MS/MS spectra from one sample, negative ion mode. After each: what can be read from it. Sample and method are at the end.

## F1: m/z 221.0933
74.0242 49 C2H4NO2- (C9H9NO lost)
85.0401 46 C3H5N2O- (C8H8O2 lost)
91.0547 31 C7H7- (C4H6N2O3 lost)
131.9201 17
148.8104 33
162.8382 43
172.9446 17
221.0923 100 precursor
What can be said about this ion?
Tentatively Glycyl-phenylalanine, NCC(=O)NC(Cc1ccccc1)C(=O)O or a related isomer (C11H14N2O3, [M-H]-). Estimated probability 0.52. Retention 293 s. Collision energy 35.
Possible structures for C11H14N2O3 [M-H]- (probability): Glycyl-phenylalanine, NCC(=O)NC(Cc1ccccc1)C(=O)O, p=0.52 | none of these, p=0.48

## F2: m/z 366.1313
101.9404 33
128.0348 28 C5H6NO3-
141.0663 27 C6H9N2O2-
145.9298 38
167.0453 54 C7H7N2O3- (C9H13NO4 lost)
174.9548 45
192.9568 19
198.0873 26 C8H12N3O3- (C8H8O4 lost)
236.2293 18
237.0866 26 C11H13N2O4- (C5H7NO3 lost)
273.0875 27 C14H13N2O4- (C2H7NO3 lost)
314.8710 20
326.0940 22
348.1183 44 C16H18N3O6- (H2O lost)
366.1307 100 precursor
Identity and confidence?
Best ion formula, uncertain: C16H20N3O7-. Estimated probability 0.65. Retention 282 s. Collision energy 35.
Possible structures for C16H21N3O7 [M-H]- (probability): Gly-Glu-Tyr, NCC(=O)NC(CCC(=O)O)C(=O)NC(Cc1ccc(O)cc1)C(=O)O, p=0.08 | NC(CCC(=O)NCC(=O)NC(Cc1ccc(O)cc1)C(=O)O)C(=O)O (in silico), p=0.04 | NC(CCC(=O)NC(Cc1ccc(O)cc1)C(=O)NCC(=O)O)C(=O)O (in silico), p=0.03 | none of these, p=0.85

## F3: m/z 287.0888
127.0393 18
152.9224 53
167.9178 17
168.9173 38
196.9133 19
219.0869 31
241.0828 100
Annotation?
Ion formula C11H15N2O7-; adduct and structure open. Retention 284 s. Collision energy 35.

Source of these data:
Species: Homo sapiens
Mass spectrometer: Thermo Fusion Tribrid Orbitrap
Sample: clinical group: non-IBD control; treatment: none (non-IBD control); material: colon biopsy; sample source: Biopsy; factor: Control; chromatography: Reversed phase; ACQUITY UPLC CSH C18 (100 x 1 mm, 1.7 um)
Study: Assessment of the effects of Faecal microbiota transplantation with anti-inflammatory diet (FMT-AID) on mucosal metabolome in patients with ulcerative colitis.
